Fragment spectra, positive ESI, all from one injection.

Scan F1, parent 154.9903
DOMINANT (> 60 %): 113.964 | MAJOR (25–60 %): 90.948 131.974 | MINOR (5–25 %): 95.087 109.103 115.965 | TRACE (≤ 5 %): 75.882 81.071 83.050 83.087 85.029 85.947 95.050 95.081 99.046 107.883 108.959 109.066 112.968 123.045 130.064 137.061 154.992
Likely iron adduct ion: FeC4H7N2O+. (p = 0.92). RT 5.1 min.

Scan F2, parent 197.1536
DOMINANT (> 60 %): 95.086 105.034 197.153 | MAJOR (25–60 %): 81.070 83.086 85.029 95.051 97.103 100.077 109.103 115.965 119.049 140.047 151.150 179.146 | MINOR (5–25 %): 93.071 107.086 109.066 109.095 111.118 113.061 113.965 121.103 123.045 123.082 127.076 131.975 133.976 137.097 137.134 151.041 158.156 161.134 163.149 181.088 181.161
Ion formula C12H21O2+; adduct and structure open. This scan alone may not settle the call. RT 5.1 min.

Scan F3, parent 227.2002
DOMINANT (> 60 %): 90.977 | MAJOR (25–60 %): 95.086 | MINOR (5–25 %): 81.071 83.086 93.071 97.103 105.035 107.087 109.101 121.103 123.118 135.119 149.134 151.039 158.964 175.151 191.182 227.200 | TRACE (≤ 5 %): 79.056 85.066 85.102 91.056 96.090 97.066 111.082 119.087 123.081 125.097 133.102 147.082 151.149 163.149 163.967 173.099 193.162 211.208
Ion formula C14H27O2+; adduct and structure open. This scan alone may not settle the call. Some main peaks are unassigned, so the spectrum may be mixed. RT 5.1 min.

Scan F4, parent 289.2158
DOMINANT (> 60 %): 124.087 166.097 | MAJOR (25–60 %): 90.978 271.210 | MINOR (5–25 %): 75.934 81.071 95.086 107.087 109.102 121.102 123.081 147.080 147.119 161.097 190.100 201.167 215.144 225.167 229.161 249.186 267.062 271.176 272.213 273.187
Small ions: 123.081 C8H11O+, 121.102 C9H13+. Formula: undetermined. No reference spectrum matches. RT 5.1 min.

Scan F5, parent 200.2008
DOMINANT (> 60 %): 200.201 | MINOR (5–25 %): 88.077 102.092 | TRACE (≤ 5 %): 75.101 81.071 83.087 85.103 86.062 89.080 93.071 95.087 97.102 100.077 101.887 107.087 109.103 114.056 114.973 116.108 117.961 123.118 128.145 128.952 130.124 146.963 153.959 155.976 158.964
Ion formula C12H26NO+; adduct and structure open. This scan alone may not settle the call. RT 5.1 min.

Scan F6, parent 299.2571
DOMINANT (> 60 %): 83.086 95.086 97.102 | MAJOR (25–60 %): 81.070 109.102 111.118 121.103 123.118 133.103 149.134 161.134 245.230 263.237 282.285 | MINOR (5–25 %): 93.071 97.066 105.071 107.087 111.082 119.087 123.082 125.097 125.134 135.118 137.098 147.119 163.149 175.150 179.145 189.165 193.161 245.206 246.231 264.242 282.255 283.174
Losses from the precursor: 2 H2O to 263.237. Ion C18H35O3+, likely [M+H]+ of C18H34O3; structure open. Likely class: Fatty Acyls. This scan alone may not settle the call. (p = 0.74). RT 5.1 min.
Chance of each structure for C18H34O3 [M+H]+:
9-Oxooctadecanoic acid, CCCCCCCCCC(=O)CCCCCCCC(=O)O: 0.30
10-Oxooctadecanoic acid, CCCCCCCCC(=O)CCCCCCCCC(=O)O: 0.04
FA 18:1+1O, CCCCCCCCC1OC1CCCCCCCC(=O)O: 0.04
something else: 0.62

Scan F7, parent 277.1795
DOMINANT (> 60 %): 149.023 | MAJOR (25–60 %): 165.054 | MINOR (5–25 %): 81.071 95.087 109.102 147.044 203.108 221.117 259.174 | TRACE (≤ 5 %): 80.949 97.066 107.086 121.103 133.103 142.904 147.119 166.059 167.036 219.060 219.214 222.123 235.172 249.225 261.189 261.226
Losses from the precursor: C4H8 to 221.117. [M+H]+ of C17H24O3; best candidate, uncertain: 3,5-Di-tert-butyl-4-hydroxycinnamic acid, (E)-, CC(C)(C)c1cc(C=CC(=O)O)cc(C(C)(C)C)c1O. This scan alone may not settle the call. (p = 0.67). RT 5.1 min.
Chance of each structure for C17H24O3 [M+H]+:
3,5-Di-tert-butyl-4-hydroxycinnamic acid, (E)-, CC(C)(C)c1cc(C=CC(=O)O)cc(C(C)(C)C)c1O: 0.67
something else: 0.33

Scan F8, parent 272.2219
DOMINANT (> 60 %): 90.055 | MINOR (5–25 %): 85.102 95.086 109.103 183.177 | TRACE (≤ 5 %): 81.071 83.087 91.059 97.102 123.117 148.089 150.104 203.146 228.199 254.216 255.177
[M+H]+ of C15H29NO3; a weak lead is N-Dodecanoyl-N-methylglycine, CCCCCCCCCCCC(=O)N(C)CC(=O)O or something close to it. This scan alone may not settle the call. (p = 0.62). RT 5.1 min.
Chance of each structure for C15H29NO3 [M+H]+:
N-Dodecanoyl-N-methylglycine, CCCCCCCCCCCC(=O)N(C)CC(=O)O: 0.62
2-(dodecanoylamino)propanoic acid, CCCCCCCCCCCC(=O)NC(C)C(=O)O: 0.05
something else: 0.33

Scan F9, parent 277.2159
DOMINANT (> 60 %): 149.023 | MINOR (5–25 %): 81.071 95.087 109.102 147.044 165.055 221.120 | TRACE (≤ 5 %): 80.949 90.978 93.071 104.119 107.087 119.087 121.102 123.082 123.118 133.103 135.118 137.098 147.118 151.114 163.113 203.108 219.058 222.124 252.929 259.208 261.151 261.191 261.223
Ion formula C18H29O2+; adduct and structure open. This scan alone may not settle the call. Some main peaks are unassigned, so the spectrum may be mixed. RT 5.2 min.

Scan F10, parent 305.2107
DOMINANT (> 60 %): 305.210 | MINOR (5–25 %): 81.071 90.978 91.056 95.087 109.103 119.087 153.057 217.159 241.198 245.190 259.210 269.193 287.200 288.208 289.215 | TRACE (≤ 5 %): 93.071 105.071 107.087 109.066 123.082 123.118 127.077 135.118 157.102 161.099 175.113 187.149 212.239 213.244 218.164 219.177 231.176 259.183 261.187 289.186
Losses from the precursor: H2O to 287.200, C2H4O2 to 245.190. Ion formula C19H29O3+; adduct and structure open. RT 5.2 min.

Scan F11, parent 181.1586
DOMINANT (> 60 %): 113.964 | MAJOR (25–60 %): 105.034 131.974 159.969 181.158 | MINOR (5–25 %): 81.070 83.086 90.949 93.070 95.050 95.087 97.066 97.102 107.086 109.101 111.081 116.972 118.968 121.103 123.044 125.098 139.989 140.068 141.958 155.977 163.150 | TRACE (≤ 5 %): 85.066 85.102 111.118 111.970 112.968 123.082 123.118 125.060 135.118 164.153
Ion formula C12H21O+; adduct and structure open. Some main peaks are unassigned, so the spectrum may be mixed. RT 5.2 min.

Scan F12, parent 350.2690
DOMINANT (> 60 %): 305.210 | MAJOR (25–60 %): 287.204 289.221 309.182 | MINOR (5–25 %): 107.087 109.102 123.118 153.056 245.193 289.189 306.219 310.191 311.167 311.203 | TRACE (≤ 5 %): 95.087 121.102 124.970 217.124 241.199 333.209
Ion formula probably C21H36NO3+. RT 5.2 min.

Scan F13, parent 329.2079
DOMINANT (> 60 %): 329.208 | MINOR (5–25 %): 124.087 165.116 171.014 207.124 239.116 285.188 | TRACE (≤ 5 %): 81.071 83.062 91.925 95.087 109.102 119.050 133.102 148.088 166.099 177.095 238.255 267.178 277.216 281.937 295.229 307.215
Small ions: 133.102 C10H13+, 124.087 C6H10N3+. Formula: undetermined. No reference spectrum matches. RT 5.2 min.

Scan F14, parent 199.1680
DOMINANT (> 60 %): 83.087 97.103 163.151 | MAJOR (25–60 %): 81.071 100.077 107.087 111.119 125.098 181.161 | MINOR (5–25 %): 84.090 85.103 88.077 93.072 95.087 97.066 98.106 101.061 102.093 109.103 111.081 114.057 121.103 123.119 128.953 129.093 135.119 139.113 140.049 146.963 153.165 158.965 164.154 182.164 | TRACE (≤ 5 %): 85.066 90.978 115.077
Small ions: 111.081 C7H11O+. Formula: undetermined. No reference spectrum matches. RT 5.2 min.

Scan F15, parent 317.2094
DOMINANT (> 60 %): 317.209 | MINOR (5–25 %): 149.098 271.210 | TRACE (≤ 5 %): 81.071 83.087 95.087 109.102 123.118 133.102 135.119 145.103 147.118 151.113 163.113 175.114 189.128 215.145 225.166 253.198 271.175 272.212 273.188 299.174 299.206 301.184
Ion formula probably C18H30NaO3+. This scan alone may not settle the call. RT 5.2 min.

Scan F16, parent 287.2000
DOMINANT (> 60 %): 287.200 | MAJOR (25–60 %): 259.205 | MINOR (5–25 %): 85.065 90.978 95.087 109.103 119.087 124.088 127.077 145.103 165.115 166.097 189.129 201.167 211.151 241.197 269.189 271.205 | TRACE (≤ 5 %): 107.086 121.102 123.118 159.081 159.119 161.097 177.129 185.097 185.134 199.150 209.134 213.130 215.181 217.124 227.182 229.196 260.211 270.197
Losses from the precursor: CO to 259.205. Ion formula C19H27O2+; adduct and structure open. This scan alone may not settle the call. RT 5.2 min.

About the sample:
Acquired on: Orbitrap (Q-Exactive)
Study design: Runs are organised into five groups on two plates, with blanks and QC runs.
Sample metadata: run type: blank
